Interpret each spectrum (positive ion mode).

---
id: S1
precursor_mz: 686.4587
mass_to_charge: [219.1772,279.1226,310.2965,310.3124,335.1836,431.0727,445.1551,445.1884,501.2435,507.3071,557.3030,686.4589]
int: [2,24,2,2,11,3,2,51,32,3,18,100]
ion: [null,"C15H19O5+",null,null,"C19H27O5+",null,null,"C24H29O8+",null,null,null,"C40H64NO8+ (precursor)"]
Annotation: C40H64NO8+; most likely C40H60O8 as [M+NH4]+. No structure assigned. Confidence 0.77. tR 3.7 min.
Structure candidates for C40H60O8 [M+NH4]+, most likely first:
- CC(C)(C)c1cc(CCC(=O)OCC2(COC(=O)CCc3cc(C(C)(C)C)c(O)c(C(C)(C)C)c3)COCOC2)cc(C(C)(C)C)c1O (in silico) 0.17
- not listed 0.83

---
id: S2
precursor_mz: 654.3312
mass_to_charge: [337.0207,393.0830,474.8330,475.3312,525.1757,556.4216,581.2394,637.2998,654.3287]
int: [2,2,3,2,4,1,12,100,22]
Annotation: Best ion formula, uncertain: C33H54NO8P2+. The call may need more than this one scan. tR 3.6 min.

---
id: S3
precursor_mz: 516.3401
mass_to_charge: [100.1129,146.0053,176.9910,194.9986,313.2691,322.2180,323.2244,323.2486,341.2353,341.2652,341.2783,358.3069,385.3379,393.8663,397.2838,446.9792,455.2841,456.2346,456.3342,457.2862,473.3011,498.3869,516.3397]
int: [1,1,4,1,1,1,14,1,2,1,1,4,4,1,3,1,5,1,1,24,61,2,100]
ion: [null,null,null,null,null,null,null,null,null,null,null,null,null,null,"C21H43NaO3P+ loss of C4H9NO3",null,null,null,null,null,"C23H47NaO6P+ loss of C2H5N",null,"C25H52NNaO6P+ (precursor)"]
Annotation: A weak lead: LPE O-20:1, C25H52NO6P, [M+Na]+. Confidence 0.62. tR 4.0 min.

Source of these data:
Organism: Mus musculus
Genotype: wild type
Strain: BKS (C57BLKS/J)
Treatment: control diet
Time: 36 weeks of age
Method: QTOF positive mode
Material: sciatic nerve
Data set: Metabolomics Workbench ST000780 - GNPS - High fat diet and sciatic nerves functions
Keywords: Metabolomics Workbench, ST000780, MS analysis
